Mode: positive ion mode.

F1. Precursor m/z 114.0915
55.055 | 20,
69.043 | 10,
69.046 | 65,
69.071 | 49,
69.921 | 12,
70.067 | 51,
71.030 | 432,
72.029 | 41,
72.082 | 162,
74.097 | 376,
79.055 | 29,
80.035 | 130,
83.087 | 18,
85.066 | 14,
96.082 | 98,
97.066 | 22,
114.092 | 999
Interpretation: Likely formula C6H11NO ([M+H]+, ion C6H12NO+). Elutes at 8.2 min.
Peaks: 114.092: C6H12NO+ precursor | 97.066: C6H9O+ loss of NH3 | 96.082: C6H10N+ loss of H2O | 79.055: C6H7+ loss of H2O + NH3 | 72.082: C4H10N+ loss of C2H2O | 70.067: C4H8N+ loss of C2H4O | 69.071: C5H9+ loss of CH3NO | 55.055: C4H7+ loss of C2H5NO
Chance of each structure for C6H11NO [M+H]+: Caprolactam, OC1=NCCCCC1 (0.39) | azepan-4-one, O=C1CCCNCC1 (0.03) | 2-Acetylpyrrolidine, CC(=O)C1CCCN1 (0.03) | not listed (0.55)

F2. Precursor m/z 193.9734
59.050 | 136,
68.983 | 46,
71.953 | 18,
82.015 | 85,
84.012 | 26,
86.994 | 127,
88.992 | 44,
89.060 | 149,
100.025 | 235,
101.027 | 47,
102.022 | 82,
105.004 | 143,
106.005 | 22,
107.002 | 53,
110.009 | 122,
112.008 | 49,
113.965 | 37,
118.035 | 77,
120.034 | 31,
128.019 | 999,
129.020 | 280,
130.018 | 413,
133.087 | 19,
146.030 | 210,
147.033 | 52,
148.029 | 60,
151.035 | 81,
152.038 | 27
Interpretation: Formula: undetermined. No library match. Elutes at 8.2 min.

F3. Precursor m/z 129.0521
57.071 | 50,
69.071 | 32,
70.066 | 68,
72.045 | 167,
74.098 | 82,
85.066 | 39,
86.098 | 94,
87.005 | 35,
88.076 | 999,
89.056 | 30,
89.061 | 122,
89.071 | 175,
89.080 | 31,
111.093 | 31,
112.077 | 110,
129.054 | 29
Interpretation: Small ions: 89.061 C4H9O2+, 72.045 C3H6NO+. Formula: undetermined. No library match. Elutes at 8.2 min.

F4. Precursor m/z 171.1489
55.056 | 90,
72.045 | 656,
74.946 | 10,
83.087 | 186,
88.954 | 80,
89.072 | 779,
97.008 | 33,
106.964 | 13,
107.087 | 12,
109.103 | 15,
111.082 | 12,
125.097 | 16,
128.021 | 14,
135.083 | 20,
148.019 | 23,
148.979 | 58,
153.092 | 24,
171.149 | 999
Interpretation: Likely formula C9H18N2O ([M+H]+, ion C9H19N2O+). Elutes at 8.2 min.
Peaks: 171.149: C9H19N2O+ precursor | 89.072: C3H9N2O+ loss of C6H10 | 83.087: C6H11+ loss of C3H8N2O | 72.045: C3H6NO+ loss of C6H13N | 55.056: C4H7+
Chance of each structure for C9H18N2O [M+H]+: 3-Cyclohexyl-1,1-dimethylurea, CN(C)C(=O)NC1CCCCC1 (0.28) | not listed (0.72)

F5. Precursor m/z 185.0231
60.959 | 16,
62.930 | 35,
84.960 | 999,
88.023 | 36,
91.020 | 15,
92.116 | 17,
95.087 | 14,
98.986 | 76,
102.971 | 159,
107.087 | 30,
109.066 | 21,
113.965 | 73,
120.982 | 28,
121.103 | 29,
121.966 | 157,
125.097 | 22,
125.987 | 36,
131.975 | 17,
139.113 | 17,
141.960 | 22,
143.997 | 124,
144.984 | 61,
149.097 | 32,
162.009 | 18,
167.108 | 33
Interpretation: Probably not a sample metabolite as such: calcium adduct ion, CaC6H8N3Na+. Elutes at 8.2 min.

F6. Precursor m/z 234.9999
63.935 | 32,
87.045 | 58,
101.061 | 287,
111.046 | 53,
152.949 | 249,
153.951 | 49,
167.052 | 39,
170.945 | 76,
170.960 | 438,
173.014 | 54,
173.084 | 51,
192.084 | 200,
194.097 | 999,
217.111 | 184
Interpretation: Small ions: 111.046 C6H7O2+, 87.045 C4H7O2+. Formula: undetermined. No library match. Elutes at 8.2 min.

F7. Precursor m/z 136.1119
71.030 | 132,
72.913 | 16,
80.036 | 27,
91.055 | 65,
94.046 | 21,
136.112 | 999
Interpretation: Ion formula C9H14N+; adduct and structure open. Elutes at 8.2 min.

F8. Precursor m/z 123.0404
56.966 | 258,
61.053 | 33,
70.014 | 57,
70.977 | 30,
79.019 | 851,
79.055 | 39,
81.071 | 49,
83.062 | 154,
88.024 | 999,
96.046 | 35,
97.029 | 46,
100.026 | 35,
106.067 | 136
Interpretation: Formula: undetermined. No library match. Elutes at 8.2 min.

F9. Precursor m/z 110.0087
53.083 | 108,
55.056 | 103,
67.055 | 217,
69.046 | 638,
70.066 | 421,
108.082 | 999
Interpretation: Formula: undetermined. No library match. Elutes at 8.2 min.

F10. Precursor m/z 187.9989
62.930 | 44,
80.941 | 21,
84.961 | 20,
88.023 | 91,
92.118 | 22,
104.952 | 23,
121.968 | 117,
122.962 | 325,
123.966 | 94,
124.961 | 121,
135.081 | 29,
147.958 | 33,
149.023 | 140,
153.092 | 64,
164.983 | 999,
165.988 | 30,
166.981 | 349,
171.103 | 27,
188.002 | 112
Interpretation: Likely inorganic or metal-containing ion. Elutes at 8.2 min.

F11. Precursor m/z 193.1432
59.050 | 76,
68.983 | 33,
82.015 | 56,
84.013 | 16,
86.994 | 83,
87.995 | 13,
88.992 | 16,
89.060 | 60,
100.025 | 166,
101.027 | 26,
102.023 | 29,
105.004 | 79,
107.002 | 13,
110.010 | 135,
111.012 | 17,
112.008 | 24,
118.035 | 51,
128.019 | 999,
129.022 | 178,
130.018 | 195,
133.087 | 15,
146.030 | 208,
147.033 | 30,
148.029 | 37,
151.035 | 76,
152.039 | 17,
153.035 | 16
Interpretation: Small ions: 89.060 C4H9O2+, 59.050 C3H7O+. Formula: undetermined. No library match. Elutes at 8.2 min.

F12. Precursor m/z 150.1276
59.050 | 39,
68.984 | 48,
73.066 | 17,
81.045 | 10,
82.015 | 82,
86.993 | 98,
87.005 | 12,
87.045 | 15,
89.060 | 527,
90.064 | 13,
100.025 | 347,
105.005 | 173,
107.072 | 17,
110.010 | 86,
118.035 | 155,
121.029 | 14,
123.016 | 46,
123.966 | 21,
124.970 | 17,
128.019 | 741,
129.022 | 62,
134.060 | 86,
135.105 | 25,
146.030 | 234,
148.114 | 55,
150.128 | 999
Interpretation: Small ions: 148.114 C10H14N+. Formula: undetermined. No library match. Elutes at 8.3 min.

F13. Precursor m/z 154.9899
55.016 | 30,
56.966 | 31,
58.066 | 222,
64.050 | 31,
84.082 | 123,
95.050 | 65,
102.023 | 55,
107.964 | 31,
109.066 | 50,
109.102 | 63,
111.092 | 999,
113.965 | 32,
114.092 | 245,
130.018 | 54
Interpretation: Formula: undetermined. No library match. Elutes at 8.3 min.

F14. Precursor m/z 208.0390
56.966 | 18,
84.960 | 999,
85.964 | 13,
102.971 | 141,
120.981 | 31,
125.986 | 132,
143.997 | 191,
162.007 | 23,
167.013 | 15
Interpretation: Probably not a sample metabolite as such: calcium adduct ion, CaC7H10N3O2+. Elutes at 8.3 min.

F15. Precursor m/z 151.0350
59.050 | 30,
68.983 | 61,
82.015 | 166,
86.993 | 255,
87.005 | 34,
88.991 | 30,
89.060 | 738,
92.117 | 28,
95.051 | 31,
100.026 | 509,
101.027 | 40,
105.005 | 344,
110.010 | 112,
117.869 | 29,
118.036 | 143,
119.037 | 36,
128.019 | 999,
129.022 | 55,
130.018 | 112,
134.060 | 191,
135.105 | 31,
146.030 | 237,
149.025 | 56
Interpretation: Probably not a sample metabolite as such: magnesium adduct ion, MgC5H7N2O2+. Elutes at 8.3 min.

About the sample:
Species named by the depositors: Law enforcement seizures, Powder
This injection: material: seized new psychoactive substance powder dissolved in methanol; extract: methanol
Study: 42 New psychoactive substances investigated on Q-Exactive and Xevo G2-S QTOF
